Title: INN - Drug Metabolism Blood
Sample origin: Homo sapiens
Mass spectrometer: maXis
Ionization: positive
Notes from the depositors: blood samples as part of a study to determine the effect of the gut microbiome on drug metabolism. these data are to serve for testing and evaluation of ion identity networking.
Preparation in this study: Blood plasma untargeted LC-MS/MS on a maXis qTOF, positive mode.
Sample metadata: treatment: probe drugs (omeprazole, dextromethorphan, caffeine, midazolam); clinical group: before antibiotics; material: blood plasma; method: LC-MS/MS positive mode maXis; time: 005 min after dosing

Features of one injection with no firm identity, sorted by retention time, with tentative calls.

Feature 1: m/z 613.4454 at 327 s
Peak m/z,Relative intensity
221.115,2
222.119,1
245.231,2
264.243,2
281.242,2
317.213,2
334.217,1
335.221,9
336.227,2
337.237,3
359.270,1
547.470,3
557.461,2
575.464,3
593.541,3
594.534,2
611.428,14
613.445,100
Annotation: Best ion formula, uncertain: C38H61O6+. This scan alone may not settle the call.

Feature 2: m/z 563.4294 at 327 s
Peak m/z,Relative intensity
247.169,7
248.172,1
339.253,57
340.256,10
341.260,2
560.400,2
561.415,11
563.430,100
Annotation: Best ion formula, uncertain: C32H60NaO6+. Confidence 0.59.

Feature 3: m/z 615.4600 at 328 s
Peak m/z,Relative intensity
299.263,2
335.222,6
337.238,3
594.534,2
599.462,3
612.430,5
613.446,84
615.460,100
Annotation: Likely formula C36H64O6 ([M+Na]+, ion C36H64NaO6+).

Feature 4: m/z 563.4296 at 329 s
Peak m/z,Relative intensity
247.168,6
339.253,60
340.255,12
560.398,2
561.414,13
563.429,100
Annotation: Best ion formula, uncertain: C32H60NaO6+. Confidence 0.59.

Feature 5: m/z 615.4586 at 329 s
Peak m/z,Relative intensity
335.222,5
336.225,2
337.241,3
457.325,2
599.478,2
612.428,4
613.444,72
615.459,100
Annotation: Likely formula C36H64O6 ([M+Na]+, ion C36H64NaO6+).

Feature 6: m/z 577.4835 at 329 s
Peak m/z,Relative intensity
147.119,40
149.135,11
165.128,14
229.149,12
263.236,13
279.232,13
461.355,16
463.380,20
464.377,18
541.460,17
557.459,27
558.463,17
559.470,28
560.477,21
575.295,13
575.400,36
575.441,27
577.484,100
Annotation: Best ion formula, uncertain: C36H65O5+.

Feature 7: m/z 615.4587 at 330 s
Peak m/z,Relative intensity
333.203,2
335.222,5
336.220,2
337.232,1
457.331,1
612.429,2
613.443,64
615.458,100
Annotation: Likely formula C36H64O6 ([M+Na]+, ion C36H64NaO6+).

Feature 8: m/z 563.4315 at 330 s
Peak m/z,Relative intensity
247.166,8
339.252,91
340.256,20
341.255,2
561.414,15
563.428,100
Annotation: Best ion formula, uncertain: C32H60NaO6+. Confidence 0.59.

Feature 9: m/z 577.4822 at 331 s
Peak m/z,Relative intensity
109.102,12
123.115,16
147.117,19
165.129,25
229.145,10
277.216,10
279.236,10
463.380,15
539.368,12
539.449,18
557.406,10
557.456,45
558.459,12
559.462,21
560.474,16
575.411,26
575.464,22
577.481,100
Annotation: Composition C36H65O5+; not identified further. This scan alone may not settle the call.

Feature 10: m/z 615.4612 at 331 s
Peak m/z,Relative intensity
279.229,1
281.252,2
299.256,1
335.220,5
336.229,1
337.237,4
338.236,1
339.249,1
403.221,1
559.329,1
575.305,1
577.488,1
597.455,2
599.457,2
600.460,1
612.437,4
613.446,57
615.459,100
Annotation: Best ion formula, uncertain: C36H64NaO6+.

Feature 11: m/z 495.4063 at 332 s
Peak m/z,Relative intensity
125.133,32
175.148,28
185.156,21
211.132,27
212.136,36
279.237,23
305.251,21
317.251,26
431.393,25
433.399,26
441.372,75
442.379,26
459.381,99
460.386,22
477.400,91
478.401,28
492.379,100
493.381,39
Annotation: Best ion formula, uncertain: C30H55O5+. Confidence 0.83.
Assigned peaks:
  125.133 = C9H17+
  175.148 = C13H19+
  185.156 = C11H21O2+
  211.132 = C12H19O3+
  305.251 = C20H33O2+
  431.393 = C29H51O2+
  433.399 = C29H53O2+
  441.372 = C30H49O2+
  459.381 = C30H51O3+
  477.400 = C30H53O4+

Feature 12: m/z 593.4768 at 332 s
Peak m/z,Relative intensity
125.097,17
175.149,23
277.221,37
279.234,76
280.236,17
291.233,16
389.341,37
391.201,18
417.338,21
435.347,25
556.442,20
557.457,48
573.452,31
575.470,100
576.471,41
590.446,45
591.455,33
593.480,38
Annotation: Best ion formula, uncertain: C36H65O6+. Confidence 0.84.
Assigned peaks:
  125.097 = C8H13O+
  175.149 = C13H19+
  279.234 = C18H31O2+
  291.233 = C19H31O2+
  389.341 = C26H45O2+
  417.338 = C27H45O3+
  435.347 = C27H47O4+
  557.457 = C36H61O4+
  575.470 = C36H63O5+
  593.480 = C36H65O6+ precursor

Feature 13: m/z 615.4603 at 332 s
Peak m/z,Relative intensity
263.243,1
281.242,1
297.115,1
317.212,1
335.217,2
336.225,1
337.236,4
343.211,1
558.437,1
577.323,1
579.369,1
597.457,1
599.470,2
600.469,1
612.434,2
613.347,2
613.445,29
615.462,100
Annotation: Likely formula C36H64O6 ([M+Na]+, ion C36H64NaO6+).

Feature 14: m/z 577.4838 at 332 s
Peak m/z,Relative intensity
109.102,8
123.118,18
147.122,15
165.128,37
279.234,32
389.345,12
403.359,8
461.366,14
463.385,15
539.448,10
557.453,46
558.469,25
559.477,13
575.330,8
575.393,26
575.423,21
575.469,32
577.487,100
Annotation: Best ion formula, uncertain: C36H65O5+.

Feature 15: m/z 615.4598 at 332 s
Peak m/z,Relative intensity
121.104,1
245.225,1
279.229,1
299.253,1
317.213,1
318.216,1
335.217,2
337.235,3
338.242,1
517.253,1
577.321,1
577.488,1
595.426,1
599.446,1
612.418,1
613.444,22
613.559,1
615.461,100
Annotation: Likely formula C36H64O6 ([M+Na]+, ion C36H64NaO6+).

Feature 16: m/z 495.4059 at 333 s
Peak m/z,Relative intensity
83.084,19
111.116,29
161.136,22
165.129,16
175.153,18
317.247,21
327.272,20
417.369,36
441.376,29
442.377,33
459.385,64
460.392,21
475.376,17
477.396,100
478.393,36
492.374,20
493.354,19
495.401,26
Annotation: Best ion formula, uncertain: C30H55O5+. Confidence 0.71.
Assigned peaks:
  83.084 = C6H11+
  111.116 = C8H15+
  165.129 = C11H17O+
  417.369 = C28H49O2+
  441.376 = C30H49O2+
  459.385 = C30H51O3+
  477.396 = C30H53O4+
  495.401 = C30H55O5+ precursor

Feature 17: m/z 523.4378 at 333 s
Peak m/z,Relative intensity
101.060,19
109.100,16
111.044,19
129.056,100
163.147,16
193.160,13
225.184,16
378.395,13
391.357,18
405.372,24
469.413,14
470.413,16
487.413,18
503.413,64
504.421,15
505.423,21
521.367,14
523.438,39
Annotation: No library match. Tentative formulas, best first: C32H59O5+ (score 0.55, explains 84%). The first would be C32H58O5 as [M+H]+. Assuming C32H59O5+: fragment formulas: 505.423 C32H57O4+, 487.413 C32H55O3+, 405.372 C27H49O2+, 391.357 C26H47O2+, 225.184 C14H25O2+, 193.160 C13H21O+, 163.147 C12H19+, 129.056 C6H9O3+, 111.044 C6H7O2+, 109.100 C8H13+, 101.060 C5H9O2+. Precursor loses H2O to 505.423, 2 H2O to 487.413.

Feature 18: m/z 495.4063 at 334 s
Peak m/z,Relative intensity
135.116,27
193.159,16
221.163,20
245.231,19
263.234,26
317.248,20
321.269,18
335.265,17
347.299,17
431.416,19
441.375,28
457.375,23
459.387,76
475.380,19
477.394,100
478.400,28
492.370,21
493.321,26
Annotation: Best ion formula, uncertain: C30H55O5+. Confidence 0.84.
Assigned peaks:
  135.116 = C10H15+
  193.159 = C13H21O+
  263.234 = C18H31O+
  441.375 = C30H49O2+
  459.387 = C30H51O3+
  477.394 = C30H53O4+

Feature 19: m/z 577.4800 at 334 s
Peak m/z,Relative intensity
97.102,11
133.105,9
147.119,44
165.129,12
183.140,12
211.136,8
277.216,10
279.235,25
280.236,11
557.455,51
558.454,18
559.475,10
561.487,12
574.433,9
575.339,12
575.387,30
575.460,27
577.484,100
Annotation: Best ion formula, uncertain: C36H65O5+. This scan alone may not settle the call.

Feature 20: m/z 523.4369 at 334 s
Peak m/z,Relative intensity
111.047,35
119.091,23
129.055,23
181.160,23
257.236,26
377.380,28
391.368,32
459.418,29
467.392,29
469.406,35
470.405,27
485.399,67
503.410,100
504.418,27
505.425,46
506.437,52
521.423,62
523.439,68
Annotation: Best ion formula, uncertain: C32H59O5+. This ion alone may not settle the call.

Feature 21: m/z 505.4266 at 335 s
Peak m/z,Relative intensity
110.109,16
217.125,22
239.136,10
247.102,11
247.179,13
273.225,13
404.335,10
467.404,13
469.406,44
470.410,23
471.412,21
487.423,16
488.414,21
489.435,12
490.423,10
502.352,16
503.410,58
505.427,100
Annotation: Best ion formula, uncertain: C32H57O4+. This spectrum alone may not be enough to confirm it.

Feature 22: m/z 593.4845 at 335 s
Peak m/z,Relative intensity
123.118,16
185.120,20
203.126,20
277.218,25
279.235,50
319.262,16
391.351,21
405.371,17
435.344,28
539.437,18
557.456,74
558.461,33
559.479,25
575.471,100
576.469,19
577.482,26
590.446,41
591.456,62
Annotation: Best ion formula, uncertain: C36H65O6+. This scan alone may not settle the call. Confidence 0.79.
Assigned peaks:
  123.118 = C9H15+
  203.126 = C10H19O4+
  277.218 = C18H29O2+
  279.235 = C18H31O2+
  319.262 = C21H35O2+
  405.371 = C27H49O2+
  435.344 = C27H47O4+
  539.437 = C32H59O6+
  557.456 = C36H61O4+
  575.471 = C36H63O5+

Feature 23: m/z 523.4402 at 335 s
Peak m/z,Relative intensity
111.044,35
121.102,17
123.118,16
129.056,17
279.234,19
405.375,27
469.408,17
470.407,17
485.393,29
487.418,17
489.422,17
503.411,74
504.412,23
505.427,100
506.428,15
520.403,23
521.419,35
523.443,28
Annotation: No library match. Tentative formulas, best first: C32H59O5+ (score 0.65, explains 82%). The first would be C32H58O5 as [M+H]+. Assuming C32H59O5+: assigned ions: 505.427 C32H57O4+, 487.418 C32H55O3+, 469.408 C32H53O2+, 405.375 C27H49O2+, 279.234 C18H31O2+, 129.056 C6H9O3+, 123.118 C9H15+, 121.102 C9H13+, 111.044 C6H7O2+. Precursor loses H2O to 505.427, 2 H2O to 487.418, 3 H2O to 469.408.

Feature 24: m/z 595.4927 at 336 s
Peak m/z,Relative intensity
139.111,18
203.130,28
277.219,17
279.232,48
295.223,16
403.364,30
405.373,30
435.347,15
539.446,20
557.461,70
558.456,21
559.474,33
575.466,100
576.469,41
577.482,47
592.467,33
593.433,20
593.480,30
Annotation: Best ion formula, uncertain: C36H67O6+. This scan alone may not settle the call.

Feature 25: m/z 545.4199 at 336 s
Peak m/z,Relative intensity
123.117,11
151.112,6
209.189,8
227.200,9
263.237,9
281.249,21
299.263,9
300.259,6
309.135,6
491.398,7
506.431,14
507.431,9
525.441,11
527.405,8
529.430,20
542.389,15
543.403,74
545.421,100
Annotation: Best ion formula, uncertain: C34H57O5+.
